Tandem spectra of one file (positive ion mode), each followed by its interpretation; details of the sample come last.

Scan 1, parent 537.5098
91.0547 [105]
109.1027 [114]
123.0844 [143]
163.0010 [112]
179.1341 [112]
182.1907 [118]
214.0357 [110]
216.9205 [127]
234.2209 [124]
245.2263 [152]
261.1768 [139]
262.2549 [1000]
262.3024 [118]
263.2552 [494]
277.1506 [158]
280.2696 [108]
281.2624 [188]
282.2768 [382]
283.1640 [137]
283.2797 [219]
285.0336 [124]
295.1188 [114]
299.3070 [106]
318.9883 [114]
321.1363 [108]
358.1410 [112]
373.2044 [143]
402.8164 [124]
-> By mass alone: 91.0547 C7H7+. RT = 637 s

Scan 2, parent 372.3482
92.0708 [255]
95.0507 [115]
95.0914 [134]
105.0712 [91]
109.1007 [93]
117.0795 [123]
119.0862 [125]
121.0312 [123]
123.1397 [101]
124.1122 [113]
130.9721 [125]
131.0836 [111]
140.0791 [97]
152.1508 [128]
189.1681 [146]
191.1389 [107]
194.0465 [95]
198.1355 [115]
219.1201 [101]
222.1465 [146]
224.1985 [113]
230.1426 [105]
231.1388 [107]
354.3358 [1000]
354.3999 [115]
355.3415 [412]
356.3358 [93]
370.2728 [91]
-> Tentative composition C22H46NO3+. RT = 465 s

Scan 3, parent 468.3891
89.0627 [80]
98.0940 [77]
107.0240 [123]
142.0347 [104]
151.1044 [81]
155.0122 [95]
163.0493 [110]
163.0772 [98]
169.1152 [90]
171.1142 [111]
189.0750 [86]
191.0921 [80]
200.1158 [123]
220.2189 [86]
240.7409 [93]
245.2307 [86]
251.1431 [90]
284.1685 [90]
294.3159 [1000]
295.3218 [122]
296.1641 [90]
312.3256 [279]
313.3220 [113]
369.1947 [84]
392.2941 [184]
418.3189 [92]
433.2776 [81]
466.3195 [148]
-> Tentative composition C24H54NO7+. The call may need more than this one scan. Some main peaks are unassigned, so the spectrum may be mixed. RT = 419 s

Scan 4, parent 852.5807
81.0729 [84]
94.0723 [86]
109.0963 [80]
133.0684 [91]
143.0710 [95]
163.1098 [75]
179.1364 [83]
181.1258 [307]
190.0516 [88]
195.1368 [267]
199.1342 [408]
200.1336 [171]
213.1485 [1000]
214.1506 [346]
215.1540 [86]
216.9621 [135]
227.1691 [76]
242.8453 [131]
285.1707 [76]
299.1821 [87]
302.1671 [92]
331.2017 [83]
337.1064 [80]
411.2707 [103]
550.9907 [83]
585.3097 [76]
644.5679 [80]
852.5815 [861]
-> Tentative composition C47H82NO12+. RT = 598 s

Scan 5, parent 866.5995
89.9899 [87]
115.1090 [71]
117.0557 [89]
139.1139 [83]
143.0757 [71]
144.0737 [74]
149.1314 [65]
165.1142 [68]
179.1581 [68]
195.1401 [157]
196.1398 [73]
213.1506 [1000] "C15H19N+•"
214.1513 [118]
226.0803 [76]
235.1267 [76]
256.2372 [63]
295.1598 [83]
325.0451 [89]
327.1810 [81] "C17H27O6+"
343.1891 [75] "C21H27O4+"
365.1912 [75] "C27H25O+"
377.2050 [65]
402.8284 [74]
527.0366 [74]
549.8725 [63]
554.7309 [68]
723.0378 [64]
866.5968 [367] "precursor"
-> Tentative composition C48H84NO12+. Confidence 0.60. RT = 606 s

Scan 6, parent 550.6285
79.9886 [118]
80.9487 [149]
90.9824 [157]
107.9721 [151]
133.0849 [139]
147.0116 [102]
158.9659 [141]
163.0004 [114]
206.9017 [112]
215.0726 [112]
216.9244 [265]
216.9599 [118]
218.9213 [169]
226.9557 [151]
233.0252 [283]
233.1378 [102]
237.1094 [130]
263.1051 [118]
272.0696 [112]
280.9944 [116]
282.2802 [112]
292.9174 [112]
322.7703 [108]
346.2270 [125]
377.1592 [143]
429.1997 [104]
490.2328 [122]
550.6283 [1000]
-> Tentative composition C38H80N+. Some main peaks are unassigned, so the spectrum may be mixed. RT = 776 s

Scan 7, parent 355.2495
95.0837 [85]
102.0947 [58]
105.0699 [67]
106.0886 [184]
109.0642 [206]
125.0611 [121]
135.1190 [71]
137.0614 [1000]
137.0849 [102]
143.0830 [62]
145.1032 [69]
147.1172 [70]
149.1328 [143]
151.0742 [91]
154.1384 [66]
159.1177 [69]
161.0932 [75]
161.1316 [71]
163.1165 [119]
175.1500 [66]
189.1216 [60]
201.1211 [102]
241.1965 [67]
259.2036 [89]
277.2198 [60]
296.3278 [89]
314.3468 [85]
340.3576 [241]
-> By mass alone: 149.1328 C11H17+, 147.1172 C11H15+, 105.0699 C8H9+. RT = 390 s

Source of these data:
Study organism: Porites
Mass spectrometer: maXis
Study design: Metabolomics of coral and algal interface samples, with Porites coral listed as the organism. Blanks and pooled QC runs are included.
Method: maXis QTOF
Study: Coral Interface Metabolomics
